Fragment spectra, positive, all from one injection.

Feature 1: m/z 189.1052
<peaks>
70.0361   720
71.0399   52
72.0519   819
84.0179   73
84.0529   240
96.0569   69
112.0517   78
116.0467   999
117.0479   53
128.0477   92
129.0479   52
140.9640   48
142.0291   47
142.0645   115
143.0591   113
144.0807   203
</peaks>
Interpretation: No confident formula. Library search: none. Elutes at 21 s.

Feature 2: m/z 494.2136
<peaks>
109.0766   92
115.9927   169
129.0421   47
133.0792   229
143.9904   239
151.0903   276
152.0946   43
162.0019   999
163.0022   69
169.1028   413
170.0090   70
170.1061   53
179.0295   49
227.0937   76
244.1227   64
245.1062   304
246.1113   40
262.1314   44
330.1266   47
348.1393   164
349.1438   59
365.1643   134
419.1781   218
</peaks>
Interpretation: Low-mass fragments fit 170.0090 C6H4NO5+, 109.0766 C6H9N2+. No confident formula. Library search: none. Elutes at 164 s.

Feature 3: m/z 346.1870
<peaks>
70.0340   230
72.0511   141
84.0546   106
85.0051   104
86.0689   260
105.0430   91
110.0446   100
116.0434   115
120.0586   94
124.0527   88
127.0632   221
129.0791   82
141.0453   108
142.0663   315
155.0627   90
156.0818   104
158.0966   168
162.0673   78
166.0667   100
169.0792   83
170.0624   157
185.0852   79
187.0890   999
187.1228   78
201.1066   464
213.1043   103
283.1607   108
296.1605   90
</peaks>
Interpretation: No confident formula. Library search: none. Elutes at 148 s.

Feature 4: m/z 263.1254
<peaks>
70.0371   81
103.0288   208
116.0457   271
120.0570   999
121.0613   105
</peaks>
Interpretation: No confident formula. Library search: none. Elutes at 140 s.

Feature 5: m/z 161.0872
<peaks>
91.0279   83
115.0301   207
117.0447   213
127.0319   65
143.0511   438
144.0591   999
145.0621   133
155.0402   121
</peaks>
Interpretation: Reads as calcium adduct ion (CaC6H17O2+). (p = 0.61). Elutes at 76 s.

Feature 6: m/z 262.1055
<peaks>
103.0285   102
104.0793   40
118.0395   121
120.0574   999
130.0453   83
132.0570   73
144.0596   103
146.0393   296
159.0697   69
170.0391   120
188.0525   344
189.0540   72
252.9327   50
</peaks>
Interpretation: [M+H]+ of C10H11N7O2; a weak lead is N#Cc1cc(C(=O)OCCN=[N+]=[N-])c(CN)c(N)n1 or something close to it. (p = 0.51). Elutes at 102 s.
Peak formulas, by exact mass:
118.0395 C6H4N3+

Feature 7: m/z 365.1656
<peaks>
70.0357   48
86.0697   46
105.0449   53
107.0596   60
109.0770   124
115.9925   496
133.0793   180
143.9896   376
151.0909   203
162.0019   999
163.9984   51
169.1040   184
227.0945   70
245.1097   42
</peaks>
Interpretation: Low-mass fragments fit 107.0596 C6H7N2+, 105.0449 C6H5N2+. No confident formula. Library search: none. Elutes at 161 s.

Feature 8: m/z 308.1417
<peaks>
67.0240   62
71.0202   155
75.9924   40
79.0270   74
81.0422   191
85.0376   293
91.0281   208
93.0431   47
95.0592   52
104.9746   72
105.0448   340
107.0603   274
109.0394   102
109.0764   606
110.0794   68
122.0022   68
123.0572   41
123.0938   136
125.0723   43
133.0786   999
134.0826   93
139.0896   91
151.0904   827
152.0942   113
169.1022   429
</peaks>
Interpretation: Low-mass fragments fit 109.0764 C6H9N2+, 109.0394 C5H5N2O+, 107.0603 C6H7N2+, 105.0448 C6H5N2+. No confident formula. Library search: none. Elutes at 157 s.

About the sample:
Organism listed for the study: Several mushrooms species
Instrument: impact HD
Material: mushroom fruiting body tissue
Setting: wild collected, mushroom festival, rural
Extract: methanol
Study: Mount Pisgah Mushrooms 2019 Samples
